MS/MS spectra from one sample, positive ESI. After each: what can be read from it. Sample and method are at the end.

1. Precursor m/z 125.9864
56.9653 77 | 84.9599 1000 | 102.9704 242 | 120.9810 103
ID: Probably not a sample metabolite as such: calcium adduct ion, CaC3H4NO2+. Estimated probability 0.65. Elutes at 165 s.

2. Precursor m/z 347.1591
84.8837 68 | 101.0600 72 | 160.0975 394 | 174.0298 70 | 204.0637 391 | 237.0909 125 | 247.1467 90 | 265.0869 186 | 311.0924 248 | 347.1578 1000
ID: Low-mass fragments fit 160.0975 C7H14NO3+, 101.0600 C5H9O2+. Elutes at 168 s.

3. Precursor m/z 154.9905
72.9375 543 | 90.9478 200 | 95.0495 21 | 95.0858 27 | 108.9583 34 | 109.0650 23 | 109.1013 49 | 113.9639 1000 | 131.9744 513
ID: Reads as inorganic or metal-containing ion. Estimated probability 0.80. Elutes at 178 s.

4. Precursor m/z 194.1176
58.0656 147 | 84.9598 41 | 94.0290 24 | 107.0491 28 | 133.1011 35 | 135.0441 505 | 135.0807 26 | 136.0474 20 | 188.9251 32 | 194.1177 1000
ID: [M]+ of C11H16NO2; best candidate, uncertain: (4-carboxyphenyl)methyl-trimethylazanium, C[N+](C)(C)Cc1ccc(C(=O)O)cc1. Estimated probability 0.55. Elutes at 156 s.
Chance of each structure for C11H16NO2 [M]+: (4-carboxyphenyl)methyl-trimethylazanium, C[N+](C)(C)Cc1ccc(C(=O)O)cc1, p=55%; (3-carboxyphenyl)methyl-trimethylazanium, C[N+](C)(C)Cc1cccc(C(=O)O)c1, p=6%; not listed, p=39%
Annotated peaks: 194.1177: precursor; 135.0807: C9H11O+; 135.0441: C8H7O2+; 133.1011: C10H13+; 107.0491: C7H7O+; 94.0290: C5H4NO+; 58.0656: C3H8N+

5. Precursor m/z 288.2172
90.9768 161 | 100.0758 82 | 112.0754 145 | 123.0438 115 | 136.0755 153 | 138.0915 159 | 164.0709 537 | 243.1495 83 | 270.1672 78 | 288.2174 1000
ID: Best ion formula, uncertain: C15H30NO4+. Elutes at 184 s.

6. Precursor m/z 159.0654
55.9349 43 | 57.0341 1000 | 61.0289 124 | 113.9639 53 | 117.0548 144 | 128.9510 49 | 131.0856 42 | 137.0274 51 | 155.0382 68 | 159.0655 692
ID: Best ion formula, uncertain: C7H11O4+. Possibly formed in the source. Estimated probability 0.82. Elutes at 172 s.
Annotated peaks: 159.0655: precursor; 117.0548: C5H9O3+; 61.0289: C2H5O2+; 57.0341: C3H5O+

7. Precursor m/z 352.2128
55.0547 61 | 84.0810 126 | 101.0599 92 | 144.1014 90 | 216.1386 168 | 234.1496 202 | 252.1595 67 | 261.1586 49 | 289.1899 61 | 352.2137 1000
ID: Best ion formula, uncertain: C19H30NO5+. A better scan would help confirm this. Estimated probability 0.69. Elutes at 170 s.
Annotated peaks: 352.2137: precursor; 252.1595: C14H22NO3+; 234.1496: C14H20NO2+; 216.1386: C14H18NO+; 144.1014: C7H14NO2+; 101.0599: C5H9O2+; 84.0810: C5H10N+; 55.0547: C4H7+

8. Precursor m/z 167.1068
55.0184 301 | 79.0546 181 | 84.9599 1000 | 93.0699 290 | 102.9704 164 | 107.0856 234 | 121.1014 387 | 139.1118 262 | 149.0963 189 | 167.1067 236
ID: Ion formula C10H15O2+; adduct and structure open. Estimated probability 0.99. Elutes at 181 s.
Annotated peaks: 167.1067: precursor; 149.0963: C10H13O+; 139.1118: C9H15O+; 121.1014: C9H13+; 107.0856: C8H11+; 93.0699: C7H9+; 79.0546: C6H7+; 55.0184: C3H3O+

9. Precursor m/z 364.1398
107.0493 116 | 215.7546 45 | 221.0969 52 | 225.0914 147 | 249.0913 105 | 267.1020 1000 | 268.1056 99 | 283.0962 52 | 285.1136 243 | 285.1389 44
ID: Likely formula C18H18O7 ([M+NH4]+, ion C18H22NO7+). A better scan would help confirm this. Estimated probability 0.88. Elutes at 180 s.
Chance of each structure for C18H18O7 [M+NH4]+: Inumakilactone B, C=CC1OC(=O)C=C2C3(C)C4OC4C(O)C4(C)C(=O)OC(C43)C3OC213, p=10%; Icacenone, O=C1CC2C(CC3OC(=O)C4C3C23COC4(O)C(O)C3)c2occc21, p=3%; O=C(O)CCCC1=C(CCCC(=O)O)C(=O)c2c(O)cccc2C1=O, p=3%; not listed, p=84%
Annotated peaks: 283.0962: C17H15O4+; 267.1020: C17H15O3+; 249.0913: C17H13O2+; 225.0914: C15H13O2+; 221.0969: C16H13O+; 107.0493: C7H7O+

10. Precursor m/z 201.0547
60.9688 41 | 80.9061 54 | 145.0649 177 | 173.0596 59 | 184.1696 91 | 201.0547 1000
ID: Likely formula C12H8O3 ([M+H]+, ion C12H9O3+). Estimated probability 0.73. Elutes at 184 s.
Chance of each structure for C12H8O3 [M+H]+: 5-Methylangelicin, Cc1cc2occc2c2oc(=O)ccc12, p=14%; 3a,9a-dihydrobenzo[f][1]benzofuran-4,9-dione, O=C1c2ccccc2C(=O)C2OC=CC12, p=8%; 2-methylfuro[3,2-h]chromen-8-one, Cc1cc2ccc3ccc(=O)oc3c2o1, p=5%; not listed, p=73%
Annotated peaks: 201.0547: precursor; 173.0596: C11H9O2+; 145.0649: C10H9O+

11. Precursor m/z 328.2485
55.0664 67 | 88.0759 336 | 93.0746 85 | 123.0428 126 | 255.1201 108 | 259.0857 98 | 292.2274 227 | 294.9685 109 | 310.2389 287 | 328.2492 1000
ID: Best ion formula, uncertain: C18H34NO4+. Estimated probability 0.68. Elutes at 185 s.
Chance of each structure for C18H33NO4 [M+H]+: 14-morpholin-4-yl-14-oxotetradecanoic acid, O=C(O)CCCCCCCCCCCCC(=O)N1CCOCC1, p=34%; not listed, p=66%
Annotated peaks: 328.2492: precursor; 310.2389: C18H32NO3+; 292.2274: C18H30NO2+; 88.0759: C4H10NO+

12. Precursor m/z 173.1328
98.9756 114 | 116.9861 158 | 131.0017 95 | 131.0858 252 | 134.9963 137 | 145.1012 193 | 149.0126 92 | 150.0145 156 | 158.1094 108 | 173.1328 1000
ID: Ion formula C13H17+; adduct and structure open. Elutes at 173 s.

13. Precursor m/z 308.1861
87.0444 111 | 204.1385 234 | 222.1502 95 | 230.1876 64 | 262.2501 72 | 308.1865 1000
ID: Likely formula C17H25NO4 ([M+H]+, ion C17H26NO4+). Estimated probability 0.80. Elutes at 167 s.
Annotated peaks: 308.1865: precursor; 222.1502: C13H20NO2+; 204.1385: C13H18NO+; 87.0444: C4H7O2+

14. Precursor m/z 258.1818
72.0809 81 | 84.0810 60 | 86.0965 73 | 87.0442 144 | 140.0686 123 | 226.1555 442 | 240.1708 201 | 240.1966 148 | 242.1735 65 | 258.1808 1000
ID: Best ion formula, uncertain: C12H24N3O3+. A better scan would help confirm this. Estimated probability 0.69. Elutes at 158 s.
Annotated peaks: 258.1808: precursor; 240.1708: C12H22N3O2+; 226.1555: C11H20N3O2+; 87.0442: C4H7O2+; 86.0965: C5H12N+; 84.0810: C5H10N+; 72.0809: C4H10N+

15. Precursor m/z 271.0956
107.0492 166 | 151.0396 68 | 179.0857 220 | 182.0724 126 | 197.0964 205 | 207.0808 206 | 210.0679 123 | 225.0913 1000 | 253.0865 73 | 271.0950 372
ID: Likely formula C16H14O4 ([M+H]+, ion C16H15O4+). Estimated probability 0.86. Elutes at 183 s.
Chance of each structure for C16H14O4 [M+H]+: 2-(6-hydroxy-9H-xanthen-3-yl)propanoic acid, CC(C(=O)O)c1ccc2c(c1)Oc1cc(O)ccc1C2, p=14%; O=C(O)Cc1cc(O)cc(C=Cc2ccc(O)cc2)c1, p=8%; 2-[3-(3-hydroxybenzoyl)phenyl]propanoic acid, CC(C(=O)O)c1cccc(C(=O)c2cccc(O)c2)c1, p=3%; not listed, p=75%
Annotated peaks: 271.0950: precursor; 253.0865: C16H13O3+; 225.0913: C15H13O2+; 210.0679: C14H10O2+•; 207.0808: C15H11O+; 197.0964: C14H13O+; 182.0724: C13H10O+•; 179.0857: C14H11+; 151.0396: C8H7O3+; 107.0492: C7H7O+

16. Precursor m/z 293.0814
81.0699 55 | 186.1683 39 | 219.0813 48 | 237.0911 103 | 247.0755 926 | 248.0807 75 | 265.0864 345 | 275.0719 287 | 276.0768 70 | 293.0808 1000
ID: Likely formula C18H12O4 ([M+H]+, ion C18H13O4+). Estimated probability 0.89. Elutes at 186 s.
Chance of each structure for C18H12O4 [M+H]+: Polyporic acid, O=C1C(O)=C(c2ccccc2)C(=O)C(O)=C1c1ccccc1, p=47%; Tanshinol A, Cc1coc2c1C(=O)C(=O)c1c-2ccc2c(CO)cccc12, p=16%; 2,3-dihydroxy-2,3-dihydrochrysene-1,4-dione, O=C1c2ccc3c(ccc4ccccc43)c2C(=O)C(O)C1O, p=5%; not listed, p=32%
Annotated peaks: 293.0808: precursor; 265.0864: C17H13O3+; 247.0755: C17H11O2+; 237.0911: C16H13O2+; 219.0813: C16H11O+

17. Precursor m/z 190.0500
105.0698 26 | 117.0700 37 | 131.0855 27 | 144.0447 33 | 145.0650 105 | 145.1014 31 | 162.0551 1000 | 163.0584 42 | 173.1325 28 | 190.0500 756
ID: [M+H]+ of C10H7NO3; best candidate, uncertain: Kynurenic acid, O=C(O)c1cc(=O)c2ccccc2[nH]1. Likely class: Quinolines and derivatives. Estimated probability 0.51. Elutes at 182 s.
Chance of each structure for C10H7NO3 [M+H]+: Kynurenic acid, O=C(O)c1cc(=O)c2ccccc2[nH]1, p=51%; 8-hydroxy-2-quinolinecarboxylic acid, O=C(O)c1ccc2cccc(O)c2n1, p=7%; not listed, p=42%
Annotated peaks: 190.0500: precursor; 162.0551: C9H8NO2+

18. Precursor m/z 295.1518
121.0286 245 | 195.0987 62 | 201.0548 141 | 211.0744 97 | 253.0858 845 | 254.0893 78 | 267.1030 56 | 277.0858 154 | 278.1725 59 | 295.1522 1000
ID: Best ion formula, uncertain: C14H24NaO5+. A better scan would help confirm this. Elutes at 176 s.

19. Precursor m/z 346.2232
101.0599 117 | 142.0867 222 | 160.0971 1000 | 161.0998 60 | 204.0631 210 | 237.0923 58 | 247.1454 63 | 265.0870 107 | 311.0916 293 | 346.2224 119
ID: Best ion formula, uncertain: C17H32NO6+. This ion alone may not settle the call. Estimated probability 0.69. Elutes at 167 s.
Annotated peaks: 346.2224: precursor; 160.0971: C7H14NO3+; 142.0867: C7H12NO2+; 101.0599: C5H9O2+

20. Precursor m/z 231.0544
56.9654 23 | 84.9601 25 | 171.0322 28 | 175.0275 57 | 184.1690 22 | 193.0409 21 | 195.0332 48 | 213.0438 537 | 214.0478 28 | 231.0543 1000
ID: Reads as metal adduct ion. Estimated probability 0.95. Elutes at 160 s.

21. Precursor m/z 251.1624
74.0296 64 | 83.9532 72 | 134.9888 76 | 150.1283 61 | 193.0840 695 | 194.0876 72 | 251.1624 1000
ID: Best ion formula, uncertain: C13H24NaO3+. Estimated probability 0.66. Elutes at 164 s.
Chance of each structure for C13H24O3 [M+Na]+: menthyl lactate, CC1CCC(C(C)C)C(OC(=O)C(C)O)C1, p=28%; not listed, p=72%
Annotated peaks: 251.1624: precursor; 193.0840: C9H14NaO3+

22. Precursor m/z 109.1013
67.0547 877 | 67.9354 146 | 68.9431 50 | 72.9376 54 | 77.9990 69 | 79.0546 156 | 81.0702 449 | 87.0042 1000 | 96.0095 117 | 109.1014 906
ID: Ion formula C8H13+; adduct and structure open. A better scan would help confirm this. Estimated probability 0.98. Elutes at 180 s.
Annotated peaks: 109.1014: precursor; 81.0702: C6H9+; 79.0546: C6H7+; 67.0547: C5H7+

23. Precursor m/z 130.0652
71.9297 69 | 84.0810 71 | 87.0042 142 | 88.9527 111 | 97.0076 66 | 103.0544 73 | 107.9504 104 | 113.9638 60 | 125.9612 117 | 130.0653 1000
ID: Best ion formula, uncertain: C9H8N+. Elutes at 187 s.

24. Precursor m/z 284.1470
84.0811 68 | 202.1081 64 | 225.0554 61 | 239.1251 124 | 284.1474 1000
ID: Best ion formula, uncertain: C12H23NNaO5+. Estimated probability 0.54. Elutes at 160 s.
Annotated peaks: 284.1474: precursor; 239.1251: C11H20NaO4+; 202.1081: C9H16NO4+; 84.0811: C5H10N+

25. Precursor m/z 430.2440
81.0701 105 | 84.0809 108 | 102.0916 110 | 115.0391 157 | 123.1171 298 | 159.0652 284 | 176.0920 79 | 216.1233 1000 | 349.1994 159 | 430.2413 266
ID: [M+H]+ of C21H35NO8, probably COC(=O)CCC(=O)OCCN1C(C)(C)CC(OC(=O)CCC(=O)OC)CC1(C)C. Estimated probability 0.75. Elutes at 186 s.
Chance of each structure for C21H35NO8 [M+H]+: COC(=O)CCC(=O)OCCN1C(C)(C)CC(OC(=O)CCC(=O)OC)CC1(C)C, p=75%; not listed, p=25%
Annotated peaks: 430.2413: precursor; 216.1233: C10H18NO4+; 176.0920: C7H14NO4+; 159.0652: C7H11O4+ (*CCOC(=O)CCC(=O)OC); 123.1171: C9H15+; 115.0391: C5H7O3+ (*C(=O)CCC(=O)OC); 102.0916: C5H12NO+; 84.0809: C5H10N+ tetrahydropyridinium (piperidine type); 81.0701: C6H9+

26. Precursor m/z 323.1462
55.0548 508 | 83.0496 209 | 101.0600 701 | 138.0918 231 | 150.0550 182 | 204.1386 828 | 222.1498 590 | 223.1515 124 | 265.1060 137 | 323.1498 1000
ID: Best ion formula, uncertain: C15H24NaO6+. A better scan would help confirm this. Elutes at 166 s.

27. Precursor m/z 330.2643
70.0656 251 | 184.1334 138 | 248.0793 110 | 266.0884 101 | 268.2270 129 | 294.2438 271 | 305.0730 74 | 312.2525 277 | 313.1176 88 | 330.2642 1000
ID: Likely formula C18H35NO4 ([M+H]+, ion C18H36NO4+). Elutes at 178 s.

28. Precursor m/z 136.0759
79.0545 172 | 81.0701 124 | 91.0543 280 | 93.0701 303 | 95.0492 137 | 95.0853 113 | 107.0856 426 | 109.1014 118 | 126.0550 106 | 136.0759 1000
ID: Ion formula C8H10NO+; adduct and structure open. Estimated probability 1.00. Elutes at 168 s.
Annotated peaks: 136.0759: precursor; 95.0492: C6H7O+; 93.0701: C7H9+; 91.0543: C7H7+; 81.0701: C6H9+; 79.0545: C6H7+

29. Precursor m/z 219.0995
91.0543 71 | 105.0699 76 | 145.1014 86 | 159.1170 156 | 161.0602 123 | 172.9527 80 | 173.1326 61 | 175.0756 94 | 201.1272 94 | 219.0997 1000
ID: Ion formula C11H16NaO3+; adduct and structure open. This ion alone may not settle the call. Elutes at 174 s.

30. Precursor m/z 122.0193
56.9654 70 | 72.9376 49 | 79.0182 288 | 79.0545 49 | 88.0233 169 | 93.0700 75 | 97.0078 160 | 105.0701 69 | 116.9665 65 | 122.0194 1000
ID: Unassigned. Elutes at 176 s.

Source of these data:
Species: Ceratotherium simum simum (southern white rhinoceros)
Acquired on: Q Exactive
Sample metadata: method: C18 reverse phase, positive ESI, Q Exactive; health: healthy; sex: female; setting: zoo; latitude and longitude as deposited: 32.88 N, 117.23 W; material: feces; extract: methanol-water (1:1)
Study: SD Zoo - Rhino fecal samples 2019
